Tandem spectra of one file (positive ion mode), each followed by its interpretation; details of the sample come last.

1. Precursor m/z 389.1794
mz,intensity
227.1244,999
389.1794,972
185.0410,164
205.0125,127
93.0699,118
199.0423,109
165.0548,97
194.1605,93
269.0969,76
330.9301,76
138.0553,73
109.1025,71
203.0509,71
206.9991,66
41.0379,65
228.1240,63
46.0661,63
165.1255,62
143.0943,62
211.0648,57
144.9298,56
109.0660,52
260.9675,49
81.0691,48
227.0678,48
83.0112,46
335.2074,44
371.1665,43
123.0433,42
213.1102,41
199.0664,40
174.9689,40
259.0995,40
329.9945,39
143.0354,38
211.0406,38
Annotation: Precursor loses C6H10O5 to 227.1244. Low-mass fragments fit 93.0699 C7H9+, 46.0661 C2H8N+, 41.0379 C3H5+. Retention time: 4.1 min.

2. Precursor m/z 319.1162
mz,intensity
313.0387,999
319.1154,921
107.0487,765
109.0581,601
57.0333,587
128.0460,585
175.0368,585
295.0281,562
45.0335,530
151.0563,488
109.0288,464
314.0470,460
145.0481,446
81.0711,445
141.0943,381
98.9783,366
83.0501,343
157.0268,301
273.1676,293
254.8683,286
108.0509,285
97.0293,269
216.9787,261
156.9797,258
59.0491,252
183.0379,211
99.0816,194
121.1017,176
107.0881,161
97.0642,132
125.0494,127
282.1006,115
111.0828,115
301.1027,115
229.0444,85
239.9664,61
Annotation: Main product ions: 107.0487 C7H7O+, 57.0333 C3H5O+. Tentative composition C15H20NaO6+. Retention time: 4.4 min.

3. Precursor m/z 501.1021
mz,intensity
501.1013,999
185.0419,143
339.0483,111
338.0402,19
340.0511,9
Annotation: Precursor loses C6H10O5 to 339.0483. [M+Na]+ of C22H22O12; a weak lead is Isorhamnetin-3-O-glucoside, COc1cc(-c2oc3cc(O)cc(O)c3c(=O)c2OC2OC(CO)C(O)C(O)C2O)ccc1O or something close to it. Class: Flavonoids. Estimated probability 0.65. Retention time: 4.6 min.
Ranked candidates for C22H22O12 [M+Na]+: Isorhamnetin-3-O-glucoside, COc1cc(-c2oc3cc(O)cc(O)c3c(=O)c2OC2OC(CO)C(O)C(O)C2O)ccc1O, p=0.65; Rhamnetin 3-galactoside, COc1cc(O)c2c(=O)c(OC3OC(CO)C(O)C(O)C3O)c(-c3ccc(O)c(O)c3)oc2c1, p=0.20; none of these, p=0.15

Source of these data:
Preparation in this study: Apple peel and flesh extracted together with methanol; reverse-phase C18 LC, Agilent 6545 Q-TOF, positive ESI, iterative data-dependent MS/MS at 20 and 40 eV collision energy.
Sample: method: positive ESI, C18, iterative data-dependent MS/MS, collision energy 20 eV; run type: pooled QC
Title: Apple Fruit Methanolic Extraction of Metabolites - Data Dependent LC-MSMS
